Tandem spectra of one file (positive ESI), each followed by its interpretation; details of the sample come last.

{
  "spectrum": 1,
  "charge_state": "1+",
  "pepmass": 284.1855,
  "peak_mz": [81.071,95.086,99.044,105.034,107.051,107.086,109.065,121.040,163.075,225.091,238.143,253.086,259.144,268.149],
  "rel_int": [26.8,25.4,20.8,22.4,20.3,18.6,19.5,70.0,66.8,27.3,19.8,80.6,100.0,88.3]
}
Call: Best ion formula, uncertain: C15H26NO4+. Some main peaks are unassigned, so the spectrum may be mixed. RT 223 s.

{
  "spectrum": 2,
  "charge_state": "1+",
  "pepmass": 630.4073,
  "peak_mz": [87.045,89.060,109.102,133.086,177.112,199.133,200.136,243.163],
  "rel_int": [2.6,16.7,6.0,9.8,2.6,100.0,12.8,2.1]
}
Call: Best ion formula, uncertain: C29H60NO13+. RT 222 s.
Peak formulas, by exact mass: m/z 199.133 C11H19O3+; m/z 133.086 C6H13O3+; m/z 109.102 C8H13+; m/z 89.060 C4H9O2+

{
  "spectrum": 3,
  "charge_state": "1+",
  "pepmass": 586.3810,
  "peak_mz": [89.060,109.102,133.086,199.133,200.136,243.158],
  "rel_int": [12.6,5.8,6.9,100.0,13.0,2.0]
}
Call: Ion C27H56NO12+, likely [M+NH4]+ of C27H52O12; structure open. RT 221 s.
Peak formulas, by exact mass: m/z 199.133 C11H19O3+; m/z 133.086 C6H13O3+; m/z 109.102 C8H13+; m/z 89.060 C4H9O2+

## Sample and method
Listed for the study as a whole: Homo sapiens, environmental samples
MS platform: Orbitrap (Q-Exactive)
Study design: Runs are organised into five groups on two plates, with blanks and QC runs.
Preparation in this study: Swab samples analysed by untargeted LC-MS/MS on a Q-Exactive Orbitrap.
Material: swab
Accession: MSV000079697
